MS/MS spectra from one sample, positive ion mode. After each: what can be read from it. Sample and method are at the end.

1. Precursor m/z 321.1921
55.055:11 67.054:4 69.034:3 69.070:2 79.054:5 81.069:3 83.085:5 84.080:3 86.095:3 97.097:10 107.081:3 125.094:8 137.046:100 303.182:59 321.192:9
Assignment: Losses from the precursor: H2O to 303.182. Low-mass fragments fit 83.085 C6H11+, 79.054 C6H7+. Eluted at 9.8 min.

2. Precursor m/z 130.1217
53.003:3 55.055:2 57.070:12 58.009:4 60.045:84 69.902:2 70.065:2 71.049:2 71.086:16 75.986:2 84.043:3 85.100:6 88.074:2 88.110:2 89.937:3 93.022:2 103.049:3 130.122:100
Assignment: C7H16NO+; most likely C7H15NO as [M+H]+. No structure assigned. Confidence 0.84. Eluted at 9.7 min.
Peaks: 57.070 C4H9+; 60.045 C2H6NO+; 71.086 C5H11+; 85.100 C6H13+; 130.122 precursor

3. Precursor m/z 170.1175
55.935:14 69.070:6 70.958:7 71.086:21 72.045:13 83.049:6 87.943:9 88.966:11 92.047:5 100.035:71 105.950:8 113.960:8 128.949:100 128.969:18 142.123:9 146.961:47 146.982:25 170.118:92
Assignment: Ion formula C9H16NO2+; adduct and structure open. Another ion of the same compound would help confirm this. Much of the strong signal is not assigned to this ion. Eluted at 9.8 min.

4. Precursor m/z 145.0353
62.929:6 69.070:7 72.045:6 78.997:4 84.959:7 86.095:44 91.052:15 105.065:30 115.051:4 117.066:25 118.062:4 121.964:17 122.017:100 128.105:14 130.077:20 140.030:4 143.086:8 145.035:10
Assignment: Low-mass fragments fit 72.045 C3H6NO+. Eluted at 10.0 min.

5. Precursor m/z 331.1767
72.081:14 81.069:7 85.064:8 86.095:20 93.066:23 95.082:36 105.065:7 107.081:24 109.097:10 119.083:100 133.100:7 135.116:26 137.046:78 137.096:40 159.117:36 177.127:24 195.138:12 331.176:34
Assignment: Low-mass fragments fit 133.100 C10H13+, 107.081 C3H11N2O2+, 105.065 C3H9N2O2+, 81.069 C6H9+, 72.081 C4H10N+. Eluted at 9.8 min.

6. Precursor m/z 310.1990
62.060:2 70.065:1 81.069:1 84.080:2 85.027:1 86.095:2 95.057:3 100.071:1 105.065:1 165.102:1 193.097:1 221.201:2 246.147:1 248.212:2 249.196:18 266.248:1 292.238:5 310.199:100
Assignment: Ion formula C15H29NNaO4+; adduct and structure open. Another ion of the same compound would help confirm this. Eluted at 9.9 min.

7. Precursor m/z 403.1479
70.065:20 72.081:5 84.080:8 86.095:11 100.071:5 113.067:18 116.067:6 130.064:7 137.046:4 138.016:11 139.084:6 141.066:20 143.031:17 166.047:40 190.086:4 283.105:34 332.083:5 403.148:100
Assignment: Low-mass fragments fit 137.046 C5H5N4O+, 72.081 C4H10N+, 70.065 C4H8N+. Eluted at 9.9 min.

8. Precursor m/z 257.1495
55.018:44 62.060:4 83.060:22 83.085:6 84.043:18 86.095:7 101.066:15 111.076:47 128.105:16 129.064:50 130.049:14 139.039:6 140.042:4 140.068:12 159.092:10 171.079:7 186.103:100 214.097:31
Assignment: C12H21N2O4+; most likely C12H20N2O4 as [M+H]+. No structure assigned. Eluted at 9.7 min.

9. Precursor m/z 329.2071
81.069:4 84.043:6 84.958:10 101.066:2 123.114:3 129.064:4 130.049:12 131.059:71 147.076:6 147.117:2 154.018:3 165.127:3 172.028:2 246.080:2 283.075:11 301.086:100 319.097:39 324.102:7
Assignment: Low-mass fragments fit 130.049 C5H8NO3+. Eluted at 9.7 min.

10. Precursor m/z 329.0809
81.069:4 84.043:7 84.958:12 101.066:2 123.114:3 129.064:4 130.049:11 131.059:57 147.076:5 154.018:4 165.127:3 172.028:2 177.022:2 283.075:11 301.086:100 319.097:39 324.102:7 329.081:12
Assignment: Losses from the precursor: CH2O2 to 283.075. Low-mass fragments fit 131.059 C8H7N2+, 130.049 C5H8NO3+. Eluted at 9.7 min.

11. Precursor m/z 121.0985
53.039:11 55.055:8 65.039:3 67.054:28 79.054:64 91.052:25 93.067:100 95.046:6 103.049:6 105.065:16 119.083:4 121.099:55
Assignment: Losses from the precursor: C2H4 to 93.067. Low-mass fragments fit 105.065 C3H9N2O2+. Eluted at 10.1 min.

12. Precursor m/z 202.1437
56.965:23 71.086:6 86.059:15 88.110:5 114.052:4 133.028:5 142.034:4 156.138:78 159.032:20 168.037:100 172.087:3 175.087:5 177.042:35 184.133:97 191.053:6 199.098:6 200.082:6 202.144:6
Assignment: C10H20NO3+; most likely C10H19NO3 as [M+H]+. No structure assigned. Confidence 0.81. Eluted at 10.1 min.
Peaks: 71.086 C5H11+; 86.059 C4H8NO+; 156.138 C9H18NO+; 184.133 C10H18NO2+; 202.144 precursor

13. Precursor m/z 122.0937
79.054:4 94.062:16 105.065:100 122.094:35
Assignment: Losses from the precursor: C2H4 to 94.062. Low-mass fragments fit 105.065 C3H9N2O2+. Eluted at 10.1 min.

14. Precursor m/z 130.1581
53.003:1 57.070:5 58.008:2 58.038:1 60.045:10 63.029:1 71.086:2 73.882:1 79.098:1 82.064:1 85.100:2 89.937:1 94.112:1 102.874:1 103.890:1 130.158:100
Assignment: Losses from the precursor: C2H7N to 85.100. Low-mass fragments fit 71.086 C5H11+. Eluted at 9.8 min.

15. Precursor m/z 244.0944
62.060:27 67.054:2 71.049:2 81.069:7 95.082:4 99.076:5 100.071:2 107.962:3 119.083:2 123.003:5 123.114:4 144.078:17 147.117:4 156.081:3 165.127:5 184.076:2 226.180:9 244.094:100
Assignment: Tentatively O=C(O)CCC(=O)NCCc1ccccc1 (C12H15NO3, [M+Na]+). Another ion of the same compound would help confirm this. Confidence 0.70. Eluted at 10.1 min.
Peaks: 62.060 C2H8NO+; 67.054 C5H7+; 71.049 C4H7O+; 81.069 C6H9+; 144.078 C8H11NNa+; 147.117 C11H15+; 156.081 C11H10N+; 184.076 C12H10NO+; 244.094 precursor

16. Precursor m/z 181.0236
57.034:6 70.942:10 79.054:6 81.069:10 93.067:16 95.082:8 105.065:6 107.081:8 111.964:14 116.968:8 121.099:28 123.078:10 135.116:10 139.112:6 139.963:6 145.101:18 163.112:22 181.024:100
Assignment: No confident match or formula. Eluted at 10.2 min.

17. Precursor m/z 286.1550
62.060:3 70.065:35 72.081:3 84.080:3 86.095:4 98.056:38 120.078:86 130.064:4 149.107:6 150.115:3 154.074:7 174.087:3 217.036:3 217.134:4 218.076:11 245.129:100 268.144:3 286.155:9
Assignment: Tentative composition C16H20N3O2+. Eluted at 9.7 min.

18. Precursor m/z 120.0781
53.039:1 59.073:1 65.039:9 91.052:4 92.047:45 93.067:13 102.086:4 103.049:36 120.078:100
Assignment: Losses from the precursor: HCN to 93.067, C2H4 to 92.047. Eluted at 9.7 min.

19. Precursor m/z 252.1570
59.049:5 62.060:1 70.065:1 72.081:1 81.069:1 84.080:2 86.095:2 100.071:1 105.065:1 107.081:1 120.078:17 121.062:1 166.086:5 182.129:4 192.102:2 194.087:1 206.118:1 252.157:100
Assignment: C12H23NNaO3+; most likely C12H23NO3 as [M+Na]+. No structure assigned. Another ion of the same compound would help confirm this. Confidence 0.90. Eluted at 9.8 min.
Peaks: 59.049 C3H7O+; 62.060 C2H8NO+; 70.065 C4H8N+; 72.081 C4H10N+; 81.069 C6H9+; 84.080 C5H10N+; 86.095 C5H12N+; 120.078 C6H11NNa+; 121.062 C6H10NaO+; 252.157 precursor

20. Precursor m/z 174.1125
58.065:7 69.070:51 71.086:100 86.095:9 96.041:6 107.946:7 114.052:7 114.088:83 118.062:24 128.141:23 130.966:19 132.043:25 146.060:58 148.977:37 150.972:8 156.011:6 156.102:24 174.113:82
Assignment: C8H16NO3+; most likely C8H15NO3 as [M+H]+. No structure assigned. Eluted at 9.8 min.

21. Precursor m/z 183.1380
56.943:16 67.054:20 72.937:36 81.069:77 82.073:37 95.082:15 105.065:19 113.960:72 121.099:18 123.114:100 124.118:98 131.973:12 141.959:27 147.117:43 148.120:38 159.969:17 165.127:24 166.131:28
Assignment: Ion formula C11H19O2+; adduct and structure open. Another ion of the same compound would help confirm this. Much of the strong signal is not assigned to this ion. Eluted at 10.1 min.

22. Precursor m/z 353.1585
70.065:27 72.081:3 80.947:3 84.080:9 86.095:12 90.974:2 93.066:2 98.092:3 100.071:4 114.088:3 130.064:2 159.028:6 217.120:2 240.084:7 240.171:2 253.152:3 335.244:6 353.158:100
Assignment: Low-mass fragments fit 72.081 C4H10N+, 70.065 C4H8N+. Eluted at 9.9 min.

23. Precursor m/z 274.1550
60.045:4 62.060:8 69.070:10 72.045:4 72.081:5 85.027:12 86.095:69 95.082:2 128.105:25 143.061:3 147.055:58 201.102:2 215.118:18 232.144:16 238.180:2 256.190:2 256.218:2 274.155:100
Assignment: C15H20N3O2+; most likely C15H19N3O2 as [M+H]+. No structure assigned. Confidence 0.89. Eluted at 10.0 min.
Peaks: 60.045 C2H6NO+; 62.060 C2H8NO+; 69.070 C5H9+; 72.045 C3H6NO+; 72.081 C4H10N+; 86.095 C5H12N+; 147.055 C8H7N2O+; 215.118 C13H15N2O+; 232.144 C13H18N3O+; 274.155 precursor

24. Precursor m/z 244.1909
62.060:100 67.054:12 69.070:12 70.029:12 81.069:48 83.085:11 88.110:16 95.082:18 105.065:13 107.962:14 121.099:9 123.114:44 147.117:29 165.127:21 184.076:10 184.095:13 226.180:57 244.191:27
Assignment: C13H26NO3+; most likely C13H25NO3 as [M+H]+. No structure assigned. Confidence 0.75. Eluted at 10.0 min.
Structure candidates for C13H25NO3 [M+H]+, most likely first: 0.11 CC(=O)CCCCCCCCC(=O)NCCO (in silico); 0.89 none of these
Peaks: 62.060 C2H8NO+; 67.054 C5H7+; 69.070 C5H9+; 70.029 C3H4NO+; 81.069 C6H9+; 83.085 C6H11+; 147.117 C11H15+; 165.127 C11H17O+; 226.180 C13H24NO2+; 244.191 precursor

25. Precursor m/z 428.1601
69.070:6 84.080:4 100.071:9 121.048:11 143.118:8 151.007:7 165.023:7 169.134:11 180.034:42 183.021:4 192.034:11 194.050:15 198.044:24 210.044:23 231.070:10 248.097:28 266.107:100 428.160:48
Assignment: C17H26N5O6S+; most likely C17H25N5O6S as [M+H]+. No structure assigned. Confidence 0.71. Eluted at 9.8 min.
Structure candidates for C17H25N5O6S [M+H]+, most likely first: 0.15 CSc1nc(NCC=C(C)COC2OC(CO)C(O)C(O)C2O)c2[nH]cnc2n1 (in silico); 0.85 none of these
Peaks: 69.070 C5H9+; 84.080 C5H10N+; 121.048 C4H9O4+; 143.118 C7H15N2O+; 151.007 C5H3N4S+; 165.023 C6H5N4S+; 169.134 C9H17N2O+; 180.034 C6H6N5S+; 183.021 C7H7N2O2S+; 192.034 C7H6N5S+; 194.050 C7H8N5S+; 198.044 C6H8N5OS+; 210.044 C7H8N5OS+; 231.070 C11H11N4S+; 266.107 C13H18N2O2S+•; 428.160 precursor

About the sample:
Organism: Caenorhabditis elegans
MS platform: Q Exactive HF
Sample: genotype: cest-33 mutant; material: spent medium (exo-metabolome); method: positive ion mode
Study: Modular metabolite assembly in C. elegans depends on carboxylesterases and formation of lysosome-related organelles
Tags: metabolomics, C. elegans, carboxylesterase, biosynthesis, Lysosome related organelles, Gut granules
